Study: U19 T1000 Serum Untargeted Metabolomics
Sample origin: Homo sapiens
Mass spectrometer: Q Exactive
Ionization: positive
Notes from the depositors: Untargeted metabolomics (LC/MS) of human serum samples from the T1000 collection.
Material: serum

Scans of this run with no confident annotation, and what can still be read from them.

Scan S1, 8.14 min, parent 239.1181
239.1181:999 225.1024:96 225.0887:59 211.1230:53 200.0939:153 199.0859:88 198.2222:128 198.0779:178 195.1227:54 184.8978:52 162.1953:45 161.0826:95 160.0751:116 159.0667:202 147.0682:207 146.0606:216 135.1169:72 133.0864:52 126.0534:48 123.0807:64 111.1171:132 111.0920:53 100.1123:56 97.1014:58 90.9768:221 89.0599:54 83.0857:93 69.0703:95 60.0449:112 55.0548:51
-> Tentative composition C15H15N2O+. This scan alone may not settle the call.

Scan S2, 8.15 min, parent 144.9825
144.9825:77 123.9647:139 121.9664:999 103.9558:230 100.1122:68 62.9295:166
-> Reads as inorganic or metal-containing ion. Confidence 0.80.

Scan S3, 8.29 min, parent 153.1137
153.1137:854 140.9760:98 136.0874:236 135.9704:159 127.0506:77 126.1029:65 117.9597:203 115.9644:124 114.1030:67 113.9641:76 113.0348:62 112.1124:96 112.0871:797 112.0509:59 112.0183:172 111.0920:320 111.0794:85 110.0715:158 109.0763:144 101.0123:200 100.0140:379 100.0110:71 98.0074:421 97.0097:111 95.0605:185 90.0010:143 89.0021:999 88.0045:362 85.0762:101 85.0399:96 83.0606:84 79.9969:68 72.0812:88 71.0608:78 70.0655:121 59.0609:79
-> Tentative composition C7H13N4+.

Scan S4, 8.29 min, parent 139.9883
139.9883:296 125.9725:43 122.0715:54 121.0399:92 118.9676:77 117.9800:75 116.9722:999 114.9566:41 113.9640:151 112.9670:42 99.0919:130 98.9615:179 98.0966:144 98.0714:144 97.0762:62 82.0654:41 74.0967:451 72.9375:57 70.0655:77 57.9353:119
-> Reads as inorganic or metal-containing ion. Confidence 0.80.

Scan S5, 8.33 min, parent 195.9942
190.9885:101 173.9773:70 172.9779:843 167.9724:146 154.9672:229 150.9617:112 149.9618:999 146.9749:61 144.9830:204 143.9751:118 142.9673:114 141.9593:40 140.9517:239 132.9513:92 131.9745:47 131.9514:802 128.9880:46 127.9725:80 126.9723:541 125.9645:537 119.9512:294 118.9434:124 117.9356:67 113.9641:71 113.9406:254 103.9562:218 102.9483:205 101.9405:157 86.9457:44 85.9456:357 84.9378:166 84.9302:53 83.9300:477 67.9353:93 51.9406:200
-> Reads as inorganic or metal-containing ion. Confidence 0.80.

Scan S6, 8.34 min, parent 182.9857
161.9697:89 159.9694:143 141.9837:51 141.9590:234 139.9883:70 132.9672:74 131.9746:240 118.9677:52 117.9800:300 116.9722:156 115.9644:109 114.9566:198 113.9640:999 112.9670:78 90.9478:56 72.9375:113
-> Reads as inorganic or metal-containing ion. Confidence 0.80.

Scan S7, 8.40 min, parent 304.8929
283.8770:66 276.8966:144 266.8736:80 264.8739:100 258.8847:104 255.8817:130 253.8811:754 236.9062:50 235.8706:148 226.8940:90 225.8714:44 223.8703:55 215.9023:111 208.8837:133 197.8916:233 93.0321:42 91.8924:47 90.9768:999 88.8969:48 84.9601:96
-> Reads as inorganic or metal-containing ion. Confidence 0.80.

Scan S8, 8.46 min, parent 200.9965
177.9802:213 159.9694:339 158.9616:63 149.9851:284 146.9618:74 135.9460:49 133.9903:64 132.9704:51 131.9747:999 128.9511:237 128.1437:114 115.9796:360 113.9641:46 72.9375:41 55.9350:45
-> Reads as inorganic or metal-containing ion. Confidence 0.80.
